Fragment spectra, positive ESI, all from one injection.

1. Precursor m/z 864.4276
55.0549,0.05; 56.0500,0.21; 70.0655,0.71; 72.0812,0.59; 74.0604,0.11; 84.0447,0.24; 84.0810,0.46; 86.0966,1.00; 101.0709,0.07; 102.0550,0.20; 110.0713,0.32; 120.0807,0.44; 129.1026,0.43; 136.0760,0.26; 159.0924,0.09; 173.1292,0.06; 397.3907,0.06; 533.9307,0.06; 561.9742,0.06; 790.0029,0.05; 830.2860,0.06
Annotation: Low-mass fragments fit 159.0924 C10H11N2+, 136.0760 C8H10NO+, 129.1026 C6H13N2O+, 120.0807 C8H10N+, 110.0713 C5H8N3+, 102.0550 C4H8NO2+, 101.0709 C4H9N2O+, 86.0966 C5H12N+, 84.0810 C5H10N+, 84.0447 C4H6NO+, 74.0604 C3H8NO+, 72.0812 C4H10N+, 70.0655 C4H8N+, 56.0500 C3H6N+, 55.0549 C4H7+. Commonly read as 136.0760 (tyrosine immonium), 120.0807 (phenylalanine immonium), 110.0713 (histidine immonium), though other structures fit. It comes off at 4.1 min.

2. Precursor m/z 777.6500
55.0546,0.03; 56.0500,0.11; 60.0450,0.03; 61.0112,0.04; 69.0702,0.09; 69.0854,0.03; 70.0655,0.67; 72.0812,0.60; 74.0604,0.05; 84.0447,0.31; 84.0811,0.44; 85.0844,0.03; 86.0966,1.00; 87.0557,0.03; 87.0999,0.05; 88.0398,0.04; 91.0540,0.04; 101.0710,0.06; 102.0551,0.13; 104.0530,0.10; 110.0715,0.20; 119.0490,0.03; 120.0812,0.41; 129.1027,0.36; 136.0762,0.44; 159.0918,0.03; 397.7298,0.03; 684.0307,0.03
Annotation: Low-mass fragments fit 136.0762 C8H10NO+, 129.1027 C6H13N2O+, 120.0812 C8H10N+, 110.0715 C5H8N3+, 102.0551 C4H8NO2+, 101.0710 C4H9N2O+, 86.0966 C5H12N+, 84.0811 C5H10N+, 84.0447 C4H6NO+, 74.0604 C3H8NO+, 72.0812 C4H10N+, 70.0655 C4H8N+, 69.0702 C5H9+, 56.0500 C3H6N+. Commonly read as 136.0762 (tyrosine immonium), 120.0812 (phenylalanine immonium), 110.0715 (histidine immonium), though other structures fit. It comes off at 4.7 min.

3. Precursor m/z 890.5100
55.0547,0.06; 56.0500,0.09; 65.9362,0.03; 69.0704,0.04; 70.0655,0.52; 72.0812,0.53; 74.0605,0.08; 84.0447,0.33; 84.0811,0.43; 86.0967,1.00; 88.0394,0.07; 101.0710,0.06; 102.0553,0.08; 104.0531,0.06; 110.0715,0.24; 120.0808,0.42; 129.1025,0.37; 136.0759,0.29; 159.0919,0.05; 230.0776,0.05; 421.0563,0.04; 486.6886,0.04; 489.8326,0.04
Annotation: Low-mass fragments fit 136.0759 C8H10NO+, 129.1025 C6H13N2O+, 120.0808 C8H10N+, 110.0715 C5H8N3+, 102.0553 C4H8NO2+, 101.0710 C4H9N2O+, 88.0394 C3H6NO2+, 86.0967 C5H12N+, 84.0811 C5H10N+, 84.0447 C4H6NO+, 74.0605 C3H8NO+, 72.0812 C4H10N+, 70.0655 C4H8N+, 56.0500 C3H6N+, 55.0547 C4H7+. Commonly read as 136.0759 (tyrosine immonium), 120.0808 (phenylalanine immonium), 110.0715 (histidine immonium), though other structures fit. It comes off at 5.4 min.

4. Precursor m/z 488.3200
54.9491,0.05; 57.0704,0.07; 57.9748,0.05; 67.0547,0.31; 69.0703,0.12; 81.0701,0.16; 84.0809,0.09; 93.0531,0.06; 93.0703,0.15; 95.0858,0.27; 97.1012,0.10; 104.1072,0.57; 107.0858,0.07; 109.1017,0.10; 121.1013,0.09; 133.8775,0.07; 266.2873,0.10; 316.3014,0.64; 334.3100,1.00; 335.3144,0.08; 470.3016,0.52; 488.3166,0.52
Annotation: Low-mass fragments fit 121.1013 C9H13+, 109.1017 C8H13+, 107.0858 C8H11+, 104.1072 C5H14NO+, 97.1012 C7H13+, 95.0858 C7H11+, 93.0703 C7H9+, 84.0809 C5H10N+, 81.0701 C6H9+, 69.0703 C5H9+, 67.0547 C5H7+, 57.0704 C4H9+. Commonly read as 104.1072 (choline), though other structures fit. Candidate ion formulas, none certain: C25H46NO8+, score 0.12. It comes off at 6.4 min.

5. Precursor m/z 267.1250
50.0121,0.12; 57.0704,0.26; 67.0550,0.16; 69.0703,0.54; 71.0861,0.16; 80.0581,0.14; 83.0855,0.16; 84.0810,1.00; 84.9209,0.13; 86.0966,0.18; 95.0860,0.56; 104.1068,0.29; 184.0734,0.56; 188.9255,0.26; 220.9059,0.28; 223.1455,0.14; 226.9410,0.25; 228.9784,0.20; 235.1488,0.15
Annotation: Low-mass fragments fit 95.0860 C7H11+, 86.0966 C5H12N+, 84.0810 C5H10N+, 83.0855 C6H11+, 71.0861 C5H11+, 69.0703 C5H9+, 67.0550 C5H7+, 57.0704 C4H9+. Commonly read as 84.0810 (lysine or pipecolate immonium), though other structures fit. It comes off at 6.4 min.

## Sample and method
Organism: Mus musculus
Instrument: Q Exactive
Study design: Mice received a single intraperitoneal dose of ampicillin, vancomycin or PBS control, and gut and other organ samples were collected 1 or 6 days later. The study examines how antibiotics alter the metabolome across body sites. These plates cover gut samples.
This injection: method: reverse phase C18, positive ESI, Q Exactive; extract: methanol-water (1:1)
Title: ABX 3D Mouse Plates 1-16
